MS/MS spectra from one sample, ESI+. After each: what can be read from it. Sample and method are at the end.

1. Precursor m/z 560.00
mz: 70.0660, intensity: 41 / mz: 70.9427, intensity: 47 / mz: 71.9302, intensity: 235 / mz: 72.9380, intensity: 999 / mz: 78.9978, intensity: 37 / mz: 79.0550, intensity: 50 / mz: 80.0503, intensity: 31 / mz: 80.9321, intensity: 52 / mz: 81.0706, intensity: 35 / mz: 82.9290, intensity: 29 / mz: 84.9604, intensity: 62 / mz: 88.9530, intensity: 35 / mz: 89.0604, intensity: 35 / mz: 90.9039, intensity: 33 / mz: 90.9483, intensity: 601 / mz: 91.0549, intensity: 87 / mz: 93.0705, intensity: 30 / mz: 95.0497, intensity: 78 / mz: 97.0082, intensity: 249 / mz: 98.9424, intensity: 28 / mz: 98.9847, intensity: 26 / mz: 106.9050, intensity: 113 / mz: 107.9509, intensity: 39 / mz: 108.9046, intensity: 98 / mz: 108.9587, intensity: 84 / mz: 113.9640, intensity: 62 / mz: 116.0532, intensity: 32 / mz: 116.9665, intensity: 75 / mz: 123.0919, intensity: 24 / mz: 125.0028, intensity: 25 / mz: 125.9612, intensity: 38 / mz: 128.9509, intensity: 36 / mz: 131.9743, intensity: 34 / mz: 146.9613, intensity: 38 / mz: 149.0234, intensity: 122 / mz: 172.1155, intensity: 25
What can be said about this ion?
Likely inorganic or metal-containing ion. RT 649 s.

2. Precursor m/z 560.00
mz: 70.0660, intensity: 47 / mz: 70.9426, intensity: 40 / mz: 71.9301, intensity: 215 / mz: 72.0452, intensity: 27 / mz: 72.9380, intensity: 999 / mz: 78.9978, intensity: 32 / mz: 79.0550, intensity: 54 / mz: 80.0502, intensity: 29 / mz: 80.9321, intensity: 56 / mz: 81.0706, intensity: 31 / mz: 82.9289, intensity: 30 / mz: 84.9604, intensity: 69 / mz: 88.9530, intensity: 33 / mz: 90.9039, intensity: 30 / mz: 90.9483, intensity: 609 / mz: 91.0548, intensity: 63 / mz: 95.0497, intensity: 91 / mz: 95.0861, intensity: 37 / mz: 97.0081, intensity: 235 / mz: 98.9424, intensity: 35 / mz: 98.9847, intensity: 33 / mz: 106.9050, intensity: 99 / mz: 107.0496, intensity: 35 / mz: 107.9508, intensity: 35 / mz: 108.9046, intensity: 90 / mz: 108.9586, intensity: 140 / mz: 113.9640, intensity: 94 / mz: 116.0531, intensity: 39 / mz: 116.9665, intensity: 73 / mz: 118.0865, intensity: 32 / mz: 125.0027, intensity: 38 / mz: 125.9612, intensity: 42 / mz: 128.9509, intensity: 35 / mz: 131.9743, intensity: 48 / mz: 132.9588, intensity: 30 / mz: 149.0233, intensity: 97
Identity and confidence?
Likely inorganic or metal-containing ion. RT 650 s.

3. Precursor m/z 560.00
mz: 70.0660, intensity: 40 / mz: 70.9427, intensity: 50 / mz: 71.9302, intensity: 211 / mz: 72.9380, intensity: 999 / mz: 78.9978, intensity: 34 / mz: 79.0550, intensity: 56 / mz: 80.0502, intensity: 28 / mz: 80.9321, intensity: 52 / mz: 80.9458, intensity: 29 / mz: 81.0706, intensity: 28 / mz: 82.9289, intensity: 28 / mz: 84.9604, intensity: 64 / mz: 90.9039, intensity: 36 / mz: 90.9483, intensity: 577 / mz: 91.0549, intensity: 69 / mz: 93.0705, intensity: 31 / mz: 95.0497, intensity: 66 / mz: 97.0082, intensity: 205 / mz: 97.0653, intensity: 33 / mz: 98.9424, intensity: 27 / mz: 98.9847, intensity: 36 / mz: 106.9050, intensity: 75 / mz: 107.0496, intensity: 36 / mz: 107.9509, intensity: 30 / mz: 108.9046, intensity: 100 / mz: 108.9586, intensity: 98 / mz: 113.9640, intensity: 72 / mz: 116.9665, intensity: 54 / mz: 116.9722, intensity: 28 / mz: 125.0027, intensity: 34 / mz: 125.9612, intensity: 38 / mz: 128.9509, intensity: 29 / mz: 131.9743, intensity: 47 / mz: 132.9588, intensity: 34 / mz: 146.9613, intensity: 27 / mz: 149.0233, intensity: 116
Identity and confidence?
Likely inorganic or metal-containing ion. RT 651 s.

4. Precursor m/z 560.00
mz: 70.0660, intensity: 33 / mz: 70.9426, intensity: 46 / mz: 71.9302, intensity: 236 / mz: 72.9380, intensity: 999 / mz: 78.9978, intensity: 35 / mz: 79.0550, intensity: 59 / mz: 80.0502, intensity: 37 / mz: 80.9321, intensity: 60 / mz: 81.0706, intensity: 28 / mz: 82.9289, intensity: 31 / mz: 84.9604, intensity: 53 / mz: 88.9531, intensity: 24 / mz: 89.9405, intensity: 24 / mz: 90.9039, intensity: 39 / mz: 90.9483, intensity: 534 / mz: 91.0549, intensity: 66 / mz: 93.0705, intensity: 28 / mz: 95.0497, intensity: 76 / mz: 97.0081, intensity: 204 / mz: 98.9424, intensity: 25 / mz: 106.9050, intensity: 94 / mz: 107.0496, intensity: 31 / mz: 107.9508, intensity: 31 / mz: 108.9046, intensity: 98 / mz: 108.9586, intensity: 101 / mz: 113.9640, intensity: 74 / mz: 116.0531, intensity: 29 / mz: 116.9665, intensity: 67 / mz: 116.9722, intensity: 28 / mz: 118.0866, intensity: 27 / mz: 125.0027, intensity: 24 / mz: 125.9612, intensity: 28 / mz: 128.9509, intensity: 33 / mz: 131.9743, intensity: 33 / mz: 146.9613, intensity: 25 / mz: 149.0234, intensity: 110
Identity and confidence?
Likely inorganic or metal-containing ion. RT 652 s.

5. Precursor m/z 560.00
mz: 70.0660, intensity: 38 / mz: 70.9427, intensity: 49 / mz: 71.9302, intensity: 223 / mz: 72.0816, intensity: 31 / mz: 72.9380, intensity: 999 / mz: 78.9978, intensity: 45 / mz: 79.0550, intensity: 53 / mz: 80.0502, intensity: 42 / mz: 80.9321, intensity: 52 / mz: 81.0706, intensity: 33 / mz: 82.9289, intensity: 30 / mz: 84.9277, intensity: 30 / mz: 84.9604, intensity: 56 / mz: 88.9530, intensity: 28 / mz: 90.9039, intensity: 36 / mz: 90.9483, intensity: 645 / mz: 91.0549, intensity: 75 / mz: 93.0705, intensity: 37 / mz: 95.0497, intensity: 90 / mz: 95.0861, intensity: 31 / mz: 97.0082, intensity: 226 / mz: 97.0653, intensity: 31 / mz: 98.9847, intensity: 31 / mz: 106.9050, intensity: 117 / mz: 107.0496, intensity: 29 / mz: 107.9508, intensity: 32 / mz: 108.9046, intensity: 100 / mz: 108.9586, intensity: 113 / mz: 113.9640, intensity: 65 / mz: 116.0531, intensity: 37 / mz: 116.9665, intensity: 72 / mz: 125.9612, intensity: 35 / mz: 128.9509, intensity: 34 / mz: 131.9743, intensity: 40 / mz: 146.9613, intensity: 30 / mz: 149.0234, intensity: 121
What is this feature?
Likely inorganic or metal-containing ion. RT 653 s.

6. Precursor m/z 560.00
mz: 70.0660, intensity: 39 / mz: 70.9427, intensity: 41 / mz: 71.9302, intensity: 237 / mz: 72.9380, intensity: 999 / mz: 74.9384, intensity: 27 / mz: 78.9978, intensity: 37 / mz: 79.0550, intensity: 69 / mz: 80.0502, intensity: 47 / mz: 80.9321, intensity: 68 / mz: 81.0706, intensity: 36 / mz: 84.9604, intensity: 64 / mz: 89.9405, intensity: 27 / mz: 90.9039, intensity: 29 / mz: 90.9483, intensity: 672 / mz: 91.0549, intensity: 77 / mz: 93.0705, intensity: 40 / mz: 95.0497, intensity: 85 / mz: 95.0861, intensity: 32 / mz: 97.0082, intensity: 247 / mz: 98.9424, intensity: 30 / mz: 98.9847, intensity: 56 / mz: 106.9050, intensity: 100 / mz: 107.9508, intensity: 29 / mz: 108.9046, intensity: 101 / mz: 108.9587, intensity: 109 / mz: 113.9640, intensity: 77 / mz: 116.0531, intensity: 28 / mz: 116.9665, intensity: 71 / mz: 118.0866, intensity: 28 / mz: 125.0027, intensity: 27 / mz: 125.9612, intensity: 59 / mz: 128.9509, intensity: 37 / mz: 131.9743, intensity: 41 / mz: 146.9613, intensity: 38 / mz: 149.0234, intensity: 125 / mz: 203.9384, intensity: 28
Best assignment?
Likely inorganic or metal-containing ion. RT 655 s.

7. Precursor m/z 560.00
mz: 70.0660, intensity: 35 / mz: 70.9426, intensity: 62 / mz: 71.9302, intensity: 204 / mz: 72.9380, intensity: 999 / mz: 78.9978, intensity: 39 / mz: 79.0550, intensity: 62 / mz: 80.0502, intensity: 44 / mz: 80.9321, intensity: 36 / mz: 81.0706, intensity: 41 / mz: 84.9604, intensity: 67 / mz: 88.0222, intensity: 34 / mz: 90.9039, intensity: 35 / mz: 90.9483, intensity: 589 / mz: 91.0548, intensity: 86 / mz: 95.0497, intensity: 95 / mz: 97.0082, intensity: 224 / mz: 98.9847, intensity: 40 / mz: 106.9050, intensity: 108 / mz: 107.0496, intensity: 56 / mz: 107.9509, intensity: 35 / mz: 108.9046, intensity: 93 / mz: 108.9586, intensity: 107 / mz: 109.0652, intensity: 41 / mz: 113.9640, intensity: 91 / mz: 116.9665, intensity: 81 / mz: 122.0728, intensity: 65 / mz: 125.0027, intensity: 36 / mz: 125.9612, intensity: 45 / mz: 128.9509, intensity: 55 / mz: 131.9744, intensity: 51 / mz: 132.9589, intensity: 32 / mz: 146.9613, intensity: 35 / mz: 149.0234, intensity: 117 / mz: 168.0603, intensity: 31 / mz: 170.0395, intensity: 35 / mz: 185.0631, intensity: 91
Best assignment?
Likely inorganic or metal-containing ion. RT 656 s.

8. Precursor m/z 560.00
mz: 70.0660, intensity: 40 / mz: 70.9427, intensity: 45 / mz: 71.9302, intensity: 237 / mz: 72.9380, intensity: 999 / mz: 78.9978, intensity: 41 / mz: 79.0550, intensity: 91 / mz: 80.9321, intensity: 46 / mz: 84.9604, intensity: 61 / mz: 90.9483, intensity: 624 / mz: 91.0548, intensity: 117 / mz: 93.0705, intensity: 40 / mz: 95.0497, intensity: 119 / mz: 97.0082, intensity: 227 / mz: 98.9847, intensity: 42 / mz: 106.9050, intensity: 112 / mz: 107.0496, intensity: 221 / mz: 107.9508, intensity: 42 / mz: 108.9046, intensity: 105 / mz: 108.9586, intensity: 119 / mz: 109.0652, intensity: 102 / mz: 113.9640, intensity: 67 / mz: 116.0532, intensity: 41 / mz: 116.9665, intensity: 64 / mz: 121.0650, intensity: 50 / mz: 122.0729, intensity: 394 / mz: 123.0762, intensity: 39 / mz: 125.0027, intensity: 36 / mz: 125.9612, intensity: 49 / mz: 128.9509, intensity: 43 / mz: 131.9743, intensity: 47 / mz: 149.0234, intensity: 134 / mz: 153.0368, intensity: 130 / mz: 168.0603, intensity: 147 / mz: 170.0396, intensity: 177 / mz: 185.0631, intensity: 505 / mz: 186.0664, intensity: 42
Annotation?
Likely inorganic or metal-containing ion. This scan alone may not settle the call. RT 657 s.

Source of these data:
Instrument: Q Exactive
Sample: run type: standard
Title: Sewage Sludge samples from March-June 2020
